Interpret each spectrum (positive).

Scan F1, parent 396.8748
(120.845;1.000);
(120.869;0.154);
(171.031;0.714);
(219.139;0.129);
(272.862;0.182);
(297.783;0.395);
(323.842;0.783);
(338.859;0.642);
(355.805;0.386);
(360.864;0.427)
Reads as inorganic or metal-containing ion. Retention time: 345 s.

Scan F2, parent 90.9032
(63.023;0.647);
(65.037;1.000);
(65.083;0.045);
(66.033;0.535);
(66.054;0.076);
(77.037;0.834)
No confident formula. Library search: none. Retention time: 295 s.

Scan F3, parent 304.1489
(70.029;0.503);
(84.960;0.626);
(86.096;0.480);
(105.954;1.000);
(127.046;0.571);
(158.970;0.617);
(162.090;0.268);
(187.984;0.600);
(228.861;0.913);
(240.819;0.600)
Low-mass fragments fit 86.096 C5H12N+, 70.029 C3H4NO+. Commonly read as 86.096 (leucine or isoleucine immonium), though other structures fit. No confident formula. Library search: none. Retention time: 426 s.

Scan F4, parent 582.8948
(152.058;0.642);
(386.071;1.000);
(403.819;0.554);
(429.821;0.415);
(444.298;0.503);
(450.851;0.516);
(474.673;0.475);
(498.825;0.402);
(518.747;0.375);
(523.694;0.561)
Reads as inorganic or metal-containing ion. Retention time: 339 s.

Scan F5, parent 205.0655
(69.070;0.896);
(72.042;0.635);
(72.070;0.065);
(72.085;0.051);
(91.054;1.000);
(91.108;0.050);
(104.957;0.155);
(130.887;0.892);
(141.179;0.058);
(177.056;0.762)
Low-mass fragments fit 69.070 C5H9+. No confident formula. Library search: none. Retention time: 331 s.

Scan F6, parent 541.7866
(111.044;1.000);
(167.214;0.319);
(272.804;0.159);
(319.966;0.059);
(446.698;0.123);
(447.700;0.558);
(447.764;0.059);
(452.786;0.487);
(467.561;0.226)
Reads as inorganic or metal-containing ion. Retention time: 369 s.

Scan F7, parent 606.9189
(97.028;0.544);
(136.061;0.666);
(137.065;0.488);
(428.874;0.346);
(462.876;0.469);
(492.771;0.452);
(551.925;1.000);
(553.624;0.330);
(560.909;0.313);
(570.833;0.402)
Reads as inorganic or metal-containing ion. Retention time: 462 s.

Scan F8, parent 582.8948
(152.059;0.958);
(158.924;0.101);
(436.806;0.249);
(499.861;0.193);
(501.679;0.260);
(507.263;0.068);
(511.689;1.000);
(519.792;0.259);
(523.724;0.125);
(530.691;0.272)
Reads as inorganic or metal-containing ion. Retention time: 377 s.

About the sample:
Source: Homo sapiens
Instrument: 6540 Q-TOF LC/MS
Study design: Human MAIT cells from healthy donors were stimulated for 16 h with cytokines (IL-12/IL-18), anti-CD3/CD28 antibodies or both, and compared with unstimulated cells. The study asks how TCR-dependent and TCR-independent stimulation change the intracellular metabolome.
Sample metadata: material: MAIT cells (CD161+ TCR Va7.2+), intracellular extract; treatment: unstimulated control; time: 16 h
Data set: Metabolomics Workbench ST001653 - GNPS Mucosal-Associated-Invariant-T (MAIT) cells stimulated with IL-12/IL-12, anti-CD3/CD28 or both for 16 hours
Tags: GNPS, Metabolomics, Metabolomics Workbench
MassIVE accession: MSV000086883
